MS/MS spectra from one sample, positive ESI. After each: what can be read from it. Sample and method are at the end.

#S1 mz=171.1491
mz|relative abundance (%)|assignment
171.149|100|precursor
89.071|57|C3H9N2O+ (loss of C6H10)
72.045|27|C3H6NO+ (loss of C6H13N)
83.086|13|C6H11+ (loss of C3H8N2O)
69.070|13|C5H9+
126.955|6|
55.055|6|C4H7+
144.965|5|
111.081|5|C7H11O+ (loss of C2H8N2)
97.101|4|C7H13+ (loss of C2H6N2O)
What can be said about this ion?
Tentatively 3-Cyclohexyl-1,1-dimethylurea, CN(C)C(=O)NC1CCCCC1 (C9H18N2O, [M+H]+). Estimated probability 0.60. Retention time: 5.8 min.
Possible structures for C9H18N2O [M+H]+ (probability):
  3-Cyclohexyl-1,1-dimethylurea, CN(C)C(=O)NC1CCCCC1, p=0.60
  other, p=0.40

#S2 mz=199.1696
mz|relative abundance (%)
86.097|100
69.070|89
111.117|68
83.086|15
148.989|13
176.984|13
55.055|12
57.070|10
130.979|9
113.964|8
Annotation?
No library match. No formula scored well. Fragments with one fitting formula: 111.117 C8H15+, 83.086 C6H11+, 69.070 C5H9+, 57.070 C4H9+, 55.055 C4H7+. Retention time: 6.1 min.

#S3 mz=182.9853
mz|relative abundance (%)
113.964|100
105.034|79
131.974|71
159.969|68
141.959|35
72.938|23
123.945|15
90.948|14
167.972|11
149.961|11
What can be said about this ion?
Likely inorganic or metal-containing ion. Estimated probability 0.80. Retention time: 6.1 min.

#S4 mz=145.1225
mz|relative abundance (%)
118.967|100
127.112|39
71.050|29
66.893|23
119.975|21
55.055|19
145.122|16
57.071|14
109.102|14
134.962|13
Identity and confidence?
C8H17O2+; most likely C8H16O2 as [M+H]+. No structure assigned. Much of the strong signal is not assigned to this ion. Retention time: 6.2 min.

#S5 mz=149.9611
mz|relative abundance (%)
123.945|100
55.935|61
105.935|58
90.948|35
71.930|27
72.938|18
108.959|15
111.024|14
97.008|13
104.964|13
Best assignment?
Likely inorganic or metal-containing ion. Estimated probability 0.80. Retention time: 6.3 min.

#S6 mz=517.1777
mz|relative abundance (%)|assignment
130.050|100|C5H8NO3+
259.093|86|C10H15N2O6+
213.087|68|C9H13N2O4+
471.173|65|C19H27N4O10+ (loss of CH2O2)
241.082|58|C10H13N2O5+
147.076|55|C5H11N2O3+
196.061|49|C9H10NO4+
168.065|35|C8H10NO3+
453.163|33|C19H25N4O9+ (loss of CH2O2 + H2O)
84.045|28|C4H6NO+
What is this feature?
Best ion formula, uncertain: C20H29N4O12+. Class: Carboxylic acids and derivatives. Estimated probability 0.80. Retention time: 6.3 min.

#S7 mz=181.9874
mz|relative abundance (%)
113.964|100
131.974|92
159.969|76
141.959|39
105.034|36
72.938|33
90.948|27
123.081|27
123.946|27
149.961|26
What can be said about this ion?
Likely inorganic or metal-containing ion. Estimated probability 0.80. Retention time: 6.3 min.

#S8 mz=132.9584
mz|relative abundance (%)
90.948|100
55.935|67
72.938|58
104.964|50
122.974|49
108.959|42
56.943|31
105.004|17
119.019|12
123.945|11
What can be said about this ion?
Likely inorganic or metal-containing ion. Estimated probability 0.80. Retention time: 6.5 min.

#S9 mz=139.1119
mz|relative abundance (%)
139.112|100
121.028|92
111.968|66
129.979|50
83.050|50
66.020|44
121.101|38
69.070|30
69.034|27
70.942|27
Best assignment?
Ion formula C9H15O+; adduct and structure open. Retention time: 6.6 min.

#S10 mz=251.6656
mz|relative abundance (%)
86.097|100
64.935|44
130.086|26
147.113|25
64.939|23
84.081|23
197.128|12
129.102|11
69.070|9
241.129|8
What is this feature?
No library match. No formula scored well. Retention time: 6.7 min.

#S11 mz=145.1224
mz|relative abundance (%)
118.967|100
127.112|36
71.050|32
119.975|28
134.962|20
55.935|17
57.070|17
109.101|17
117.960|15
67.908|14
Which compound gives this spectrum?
C8H17O2+; most likely C8H16O2 as [M+H]+. No structure assigned. Much of the strong signal is not assigned to this ion. Retention time: 6.8 min.

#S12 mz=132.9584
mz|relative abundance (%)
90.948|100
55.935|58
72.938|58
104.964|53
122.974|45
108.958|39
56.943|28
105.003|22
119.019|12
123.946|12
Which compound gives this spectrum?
Likely inorganic or metal-containing ion. Estimated probability 0.80. Retention time: 6.8 min.

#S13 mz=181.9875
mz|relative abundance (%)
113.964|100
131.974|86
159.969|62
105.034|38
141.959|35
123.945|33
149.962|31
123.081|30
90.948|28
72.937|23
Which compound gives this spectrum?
Likely inorganic or metal-containing ion. Estimated probability 0.80. Retention time: 6.8 min.

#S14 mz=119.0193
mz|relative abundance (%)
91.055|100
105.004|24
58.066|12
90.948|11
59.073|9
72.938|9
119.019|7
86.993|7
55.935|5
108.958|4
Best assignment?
Likely magnesium adduct ion: MgC2H7O4+. Estimated probability 0.75. Retention time: 6.9 min.

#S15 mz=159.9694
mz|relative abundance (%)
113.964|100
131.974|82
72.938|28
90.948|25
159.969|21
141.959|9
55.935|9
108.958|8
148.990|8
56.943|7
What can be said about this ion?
Likely inorganic or metal-containing ion. Estimated probability 0.80. Retention time: 7.0 min.

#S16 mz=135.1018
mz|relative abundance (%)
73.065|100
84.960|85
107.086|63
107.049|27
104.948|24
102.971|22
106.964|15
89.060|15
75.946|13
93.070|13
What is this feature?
C6H15O3+; most likely C6H14O3 as [M+H]+. No structure assigned. Much of the strong signal is not assigned to this ion. Retention time: 7.0 min.

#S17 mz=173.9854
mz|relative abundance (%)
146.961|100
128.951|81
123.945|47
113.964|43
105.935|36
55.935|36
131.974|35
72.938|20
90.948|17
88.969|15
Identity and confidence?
Likely inorganic or metal-containing ion. Estimated probability 0.80. Retention time: 7.1 min.

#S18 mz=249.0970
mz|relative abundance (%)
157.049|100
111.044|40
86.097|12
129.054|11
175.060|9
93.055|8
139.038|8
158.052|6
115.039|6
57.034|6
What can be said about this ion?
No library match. No formula scored well. Fragments with one fitting formula: 115.039 C5H7O3+, 111.044 C6H7O2+, 93.055 C3H9O3+, 86.097 C5H12N+, 57.034 C3H5O+. Retention time: 7.2 min.

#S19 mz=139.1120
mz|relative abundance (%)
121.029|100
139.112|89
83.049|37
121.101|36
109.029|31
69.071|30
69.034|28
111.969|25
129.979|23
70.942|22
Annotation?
Ion formula C9H15O+; adduct and structure open. Retention time: 7.4 min.

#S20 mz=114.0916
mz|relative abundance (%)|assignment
114.092|100|precursor
65.900|22|
55.055|20|C4H7+ (loss of C2H5NO)
69.070|20|C5H9+ (loss of CH3NO)
67.055|17|C5H7+ (loss of CH5NO)
65.904|15|
72.938|14|
59.050|11|C3H7O+ (loss of C3H5N)
90.948|10|
79.055|8|C6H7+ (loss of H2O + NH3)
Identity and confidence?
C6H12NO+; most likely C6H11NO as [M+H]+. No structure assigned. Estimated probability 0.78. Retention time: 7.5 min.
Possible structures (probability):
  Caprolactam, OC1=NCCCCC1 as [M+H]+, p=0.13
  Leucine, CC(C)CC(N)C(=O)O as [M+H-H2O]+, p=0.09
  Cyclohexanone oxime, ON=C1CCCCC1 as [M+H]+, p=0.03
  other, p=0.75

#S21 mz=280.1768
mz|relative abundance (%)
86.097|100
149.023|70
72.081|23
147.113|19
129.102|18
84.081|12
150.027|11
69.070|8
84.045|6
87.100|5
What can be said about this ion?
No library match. No formula scored well. Fragments with one fitting formula: 147.113 C6H15N2O2+, 129.102 C6H13N2O+, 86.097 C5H12N+, 84.081 C5H10N+, 72.081 C4H10N+, 69.070 C5H9+. Possible markers: 86.097 (leucine or isoleucine immonium). Retention time: 7.5 min.

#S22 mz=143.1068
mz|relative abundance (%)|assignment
116.972|100|
69.070|82|C5H9+ (loss of C3H6O2)
55.055|59|C4H7+ (loss of C4H8O2)
97.101|45|C7H13+ (loss of CH2O2)
83.086|44|C6H11+ (loss of C2H4O2)
84.960|39|
143.107|27|precursor
117.980|25|
59.050|18|C3H7O+ (loss of C5H8O)
128.951|17|
Identity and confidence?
C8H15O2+; most likely C8H14O2 as [M+H]+. No structure assigned. Estimated probability 0.92. Retention time: 7.5 min.

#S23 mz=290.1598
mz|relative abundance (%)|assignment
132.065|100|C5H10NO3+
65.033|24|
290.160|16|precursor
86.060|13|C4H8NO+
88.040|7|C3H6NO2+
104.071|6|C4H10NO2+
120.081|5|C8H10N+
86.097|4|
72.081|3|
70.066|3|
What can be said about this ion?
Best ion formula, uncertain: C13H24NO6+. Estimated probability 0.55. Retention time: 7.5 min.

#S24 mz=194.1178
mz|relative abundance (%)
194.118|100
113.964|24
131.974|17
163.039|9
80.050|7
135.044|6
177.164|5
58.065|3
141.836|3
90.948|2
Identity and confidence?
C11H16NO2+; most likely C11H15NO2 as [M+H]+. No structure assigned. Retention time: 7.6 min.

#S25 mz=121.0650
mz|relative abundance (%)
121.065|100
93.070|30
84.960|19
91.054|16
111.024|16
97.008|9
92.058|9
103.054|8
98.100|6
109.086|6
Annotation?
Ion formula C8H9O+; adduct and structure open. Retention time: 7.6 min.

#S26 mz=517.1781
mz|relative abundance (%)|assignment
130.050|100|C5H8NO3+
259.092|86|C10H15N2O6+
471.172|71|C19H27N4O10+ (loss of CH2O2)
213.087|67|C9H13N2O4+
147.076|45|C5H11N2O3+
102.055|44|C4H8NO2+
241.081|42|
168.065|39|C8H10NO3+
196.060|34|C9H10NO4+
499.166|30|C20H27N4O11+ (loss of H2O)
Identity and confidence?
Best ion formula, uncertain: C20H29N4O12+. Class: Carboxylic acids and derivatives. Estimated probability 0.80. Retention time: 7.6 min.

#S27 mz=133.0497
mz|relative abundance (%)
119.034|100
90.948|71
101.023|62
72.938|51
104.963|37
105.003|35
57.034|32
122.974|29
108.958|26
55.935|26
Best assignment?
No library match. No formula scored well. Neutral losses: CH4O to 101.023. Fragments with one fitting formula: 101.023 C4H5O3+, 57.034 C3H5O+. Retention time: 7.6 min.

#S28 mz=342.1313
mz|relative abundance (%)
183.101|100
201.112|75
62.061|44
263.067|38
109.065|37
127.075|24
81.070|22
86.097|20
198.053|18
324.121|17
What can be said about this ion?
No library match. Candidate ion formulas, none certain: C12H25NO8P+ 0.71; C17H21NNaO5+ 0.25. Top candidate: [M+H]+ of C12H24NO8P. If C12H25NO8P+: peaks explained: 324.121 C12H23NO7P+, 263.067 C10H16O6P+, 201.112 C10H17O4+, 198.053 C5H13NO5P+, 183.101 C10H15O3+, 127.075 C7H11O2+, 109.065 C7H9O+, 86.097 C5H12N+, 81.070 C6H9+, 62.061 C2H8NO+. Neutral losses: H2O to 324.121, C2H8NO4P to 201.112. Retention time: 7.8 min.

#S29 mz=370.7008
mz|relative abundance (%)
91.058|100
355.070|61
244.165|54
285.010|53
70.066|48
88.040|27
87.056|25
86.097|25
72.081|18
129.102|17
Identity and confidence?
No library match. No formula scored well. Fragments with one fitting formula: 88.040 C3H6NO2+, 87.056 C3H7N2O+, 86.097 C5H12N+, 72.081 C4H10N+, 70.066 C4H8N+. Possible markers: 86.097 (leucine or isoleucine immonium), 70.066 (proline immonium). Retention time: 7.8 min.

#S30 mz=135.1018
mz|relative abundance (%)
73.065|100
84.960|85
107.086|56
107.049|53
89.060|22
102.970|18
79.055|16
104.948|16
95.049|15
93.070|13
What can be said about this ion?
C6H15O3+; most likely C6H14O3 as [M+H]+. No structure assigned. Much of the strong signal is not assigned to this ion. Retention time: 7.8 min.

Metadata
Species: Pavona decussata
Mass spectrometer: ThermoTM Q-ExactiveTM mass spectrometer
Preparation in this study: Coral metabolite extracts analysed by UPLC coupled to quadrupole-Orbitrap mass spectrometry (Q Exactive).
Material: coral
Dataset: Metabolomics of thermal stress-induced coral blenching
